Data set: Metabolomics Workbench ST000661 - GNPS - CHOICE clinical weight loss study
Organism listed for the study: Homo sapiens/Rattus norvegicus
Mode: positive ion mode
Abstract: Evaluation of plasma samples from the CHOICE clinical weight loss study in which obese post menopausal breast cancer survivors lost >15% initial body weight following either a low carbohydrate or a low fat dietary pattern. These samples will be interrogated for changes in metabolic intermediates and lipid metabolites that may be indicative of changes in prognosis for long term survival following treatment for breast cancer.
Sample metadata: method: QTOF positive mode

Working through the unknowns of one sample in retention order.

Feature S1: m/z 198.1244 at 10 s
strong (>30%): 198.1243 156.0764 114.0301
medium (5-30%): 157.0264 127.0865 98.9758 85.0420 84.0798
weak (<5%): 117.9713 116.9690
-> C9H16N3O2+; most likely C9H15N3O2 as [M+H]+. No structure assigned.
Annotated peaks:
- 198.1243 C9H16N3O2+ precursor
- 156.0764 C6H10N3O2+
- 127.0865 C6H11N2O+
- 114.0301 C3H4N3O2+

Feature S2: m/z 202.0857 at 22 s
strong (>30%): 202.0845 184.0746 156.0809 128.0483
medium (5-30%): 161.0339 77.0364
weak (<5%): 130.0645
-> Mass differences fit H2O to 184.0746, CH2O2 to 156.0809. By mass alone: 156.0809 C11H10N+. Formula: undetermined. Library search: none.

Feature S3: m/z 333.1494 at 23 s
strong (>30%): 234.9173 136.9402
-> Ion formula probably C22H21O3+. Possibly formed in the source. Some main peaks are unassigned, so the spectrum may be mixed.

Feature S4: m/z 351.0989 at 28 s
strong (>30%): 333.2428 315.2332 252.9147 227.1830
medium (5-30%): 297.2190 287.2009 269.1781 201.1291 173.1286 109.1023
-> By mass alone: 109.1023 C8H13+. Formula: undetermined. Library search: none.

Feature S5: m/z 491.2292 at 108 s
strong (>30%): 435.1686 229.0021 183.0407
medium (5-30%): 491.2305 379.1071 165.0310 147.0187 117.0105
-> Ion formula probably C23H41O7P2+. Likely class: Benzene and substituted derivatives.
Annotated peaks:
- 491.2305 C23H41O7P2+ precursor
- 435.1686 C19H33O7P2+
- 379.1071 C15H25O7P2+
- 229.0021 C5H11O6P2+
- 165.0310 C5H10O4P+

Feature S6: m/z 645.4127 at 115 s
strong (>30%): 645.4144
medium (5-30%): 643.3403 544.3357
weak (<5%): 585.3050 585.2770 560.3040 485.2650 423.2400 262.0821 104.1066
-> By mass alone: 104.1066 C5H14NO+. Formula: undetermined. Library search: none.

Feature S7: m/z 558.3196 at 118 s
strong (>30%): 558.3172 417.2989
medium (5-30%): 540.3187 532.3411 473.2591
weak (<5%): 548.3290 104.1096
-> Ion formula probably C28H49NO8P+.
Annotated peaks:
- 558.3172 C28H49NO8P+ precursor
- 417.2989 C26H41O4+

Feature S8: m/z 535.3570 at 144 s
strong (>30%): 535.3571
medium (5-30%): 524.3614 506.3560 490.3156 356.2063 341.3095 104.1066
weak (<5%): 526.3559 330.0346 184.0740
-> By mass alone: 104.1066 C5H14NO+. Formula: undetermined. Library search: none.

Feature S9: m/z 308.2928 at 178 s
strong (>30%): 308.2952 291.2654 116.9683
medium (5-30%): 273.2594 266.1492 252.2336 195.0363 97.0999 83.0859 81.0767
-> Mass differences fit NH3 to 291.2654. By mass alone: 83.0859 C6H11+. Formula: undetermined. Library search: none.

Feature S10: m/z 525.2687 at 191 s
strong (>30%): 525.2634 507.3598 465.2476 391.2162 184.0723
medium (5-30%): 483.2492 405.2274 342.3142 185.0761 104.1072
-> Mass differences fit C2H4O2 to 465.2476. By mass alone: 104.1072 C5H14NO+. Formula: undetermined. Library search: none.

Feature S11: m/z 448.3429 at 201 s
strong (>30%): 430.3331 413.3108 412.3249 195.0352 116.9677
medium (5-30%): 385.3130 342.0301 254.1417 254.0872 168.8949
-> Ion formula probably C27H46NO4+.

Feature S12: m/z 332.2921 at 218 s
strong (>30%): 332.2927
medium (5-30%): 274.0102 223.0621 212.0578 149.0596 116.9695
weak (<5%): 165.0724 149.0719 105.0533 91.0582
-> The ion is C20H39NNaO+. This ion alone may not settle the call.

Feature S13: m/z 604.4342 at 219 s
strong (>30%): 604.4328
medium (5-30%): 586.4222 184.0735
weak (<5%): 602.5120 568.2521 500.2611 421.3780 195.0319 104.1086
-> Probably LPC 24:2, C32H62NO7P, as [M+H]+.
Annotated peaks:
- 604.4328 C32H63NO7P+ precursor
- 586.4222 C32H61NO6P+
- 184.0735 C5H15NO4P+

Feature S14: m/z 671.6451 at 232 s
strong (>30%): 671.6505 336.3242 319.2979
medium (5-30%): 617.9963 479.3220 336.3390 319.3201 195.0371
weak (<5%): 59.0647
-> Ion formula probably C44H83N2O2+. This ion alone may not settle the call.

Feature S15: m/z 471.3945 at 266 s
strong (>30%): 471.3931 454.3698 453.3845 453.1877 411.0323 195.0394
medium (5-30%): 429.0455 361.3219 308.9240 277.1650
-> Ion formula probably C30H51N2O2+.

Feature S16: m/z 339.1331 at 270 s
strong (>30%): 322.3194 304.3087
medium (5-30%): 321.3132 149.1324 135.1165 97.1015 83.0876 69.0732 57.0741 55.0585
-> By mass alone: 149.1324 C11H17+, 135.1165 C10H15+, 97.1015 C7H13+. Formula: undetermined. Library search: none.

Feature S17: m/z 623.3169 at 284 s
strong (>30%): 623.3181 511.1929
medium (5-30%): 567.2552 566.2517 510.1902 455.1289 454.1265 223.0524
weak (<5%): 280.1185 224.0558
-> Ion formula probably C33H51O7P2+. The selected precursor is its M+2 isotope peak.

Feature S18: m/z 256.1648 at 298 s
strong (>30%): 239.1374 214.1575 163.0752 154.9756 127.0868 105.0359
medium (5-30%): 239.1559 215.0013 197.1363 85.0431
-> Mass differences fit NH3 to 239.1374. Formula: undetermined. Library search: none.

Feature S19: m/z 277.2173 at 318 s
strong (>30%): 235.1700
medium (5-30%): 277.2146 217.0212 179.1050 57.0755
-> Mass differences fit C3H6 to 235.1700. Candidate ion formulas, none certain: C18H29O2+ 0.22. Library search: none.

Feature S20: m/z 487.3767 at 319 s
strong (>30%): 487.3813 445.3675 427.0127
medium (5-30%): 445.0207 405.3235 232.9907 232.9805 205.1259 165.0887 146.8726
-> The ion is C31H51O4+. A better scan would help confirm this.

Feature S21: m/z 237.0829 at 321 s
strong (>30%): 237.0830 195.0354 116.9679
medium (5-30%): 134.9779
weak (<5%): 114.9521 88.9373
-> Probably not a sample metabolite as such: calcium adduct ion, CaC8H21O3S+.

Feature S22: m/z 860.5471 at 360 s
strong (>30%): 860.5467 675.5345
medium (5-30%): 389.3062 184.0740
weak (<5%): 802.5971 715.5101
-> Ion formula probably C46H80NNaO10P+. This ion alone may not settle the call.
Annotated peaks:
- 860.5467 C46H80NNaO10P+ precursor
- 389.3062 C25H41O3+

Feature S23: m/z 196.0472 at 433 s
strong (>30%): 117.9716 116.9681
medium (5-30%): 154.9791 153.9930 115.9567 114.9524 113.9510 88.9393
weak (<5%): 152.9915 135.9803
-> Reads as inorganic or metal-containing ion.

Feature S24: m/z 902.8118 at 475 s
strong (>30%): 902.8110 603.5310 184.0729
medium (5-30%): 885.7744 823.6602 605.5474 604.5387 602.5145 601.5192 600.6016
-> Formula: undetermined. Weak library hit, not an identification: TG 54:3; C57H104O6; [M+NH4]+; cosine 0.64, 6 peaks.

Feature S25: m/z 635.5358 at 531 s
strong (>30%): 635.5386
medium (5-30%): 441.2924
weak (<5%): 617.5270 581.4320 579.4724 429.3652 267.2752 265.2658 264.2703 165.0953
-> Mass differences fit H2O to 617.5270, C4H8 to 579.4724. Formula: undetermined. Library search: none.

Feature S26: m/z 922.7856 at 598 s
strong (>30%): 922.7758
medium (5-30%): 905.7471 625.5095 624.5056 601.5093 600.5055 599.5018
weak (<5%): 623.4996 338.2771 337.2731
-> Formula: undetermined. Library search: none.

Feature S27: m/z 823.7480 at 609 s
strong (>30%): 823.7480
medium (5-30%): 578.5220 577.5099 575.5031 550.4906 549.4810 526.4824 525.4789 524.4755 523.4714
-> Ion formula probably C50H99N2O6+.
Annotated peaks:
- 823.7480 C50H99N2O6+ precursor
- 577.5099 C36H67NO4+•
- 575.5031 C32H67N2O6+
- 549.4810 C30H65N2O6+
- 526.4824 C32H64NO4+
- 523.4714 C33H63O4+

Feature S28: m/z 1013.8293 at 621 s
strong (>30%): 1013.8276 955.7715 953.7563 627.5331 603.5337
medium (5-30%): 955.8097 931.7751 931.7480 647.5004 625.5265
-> Ion formula probably C65H109N2O6+. This ion alone may not settle the call.
Annotated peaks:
- 1013.8276 C65H109N2O6+ precursor
- 955.8097 C64H107O5+
- 955.7715 C63H103O6+
- 953.7563 C63H101O6+
- 931.7751 C61H103O6+
- 931.7480 C59H99N2O6+

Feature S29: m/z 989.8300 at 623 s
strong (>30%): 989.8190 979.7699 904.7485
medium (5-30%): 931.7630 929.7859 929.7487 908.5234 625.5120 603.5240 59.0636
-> Ion formula probably C63H109N2O6+. This ion alone may not settle the call.
Annotated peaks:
- 989.8190 C63H109N2O6+ precursor
- 931.7630 C60H101NO6+•
- 929.7859 C61H103NO5+•
- 929.7487 C60H99NO6+•
- 625.5120 C36H69N2O6+
- 603.5240 C41H67N2O+

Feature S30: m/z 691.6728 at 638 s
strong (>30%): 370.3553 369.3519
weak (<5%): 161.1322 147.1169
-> Candidate ion formulas, none certain: C44H87N2O3+ 0.69. Top candidate: [M+H]+ of C44H86N2O3. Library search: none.
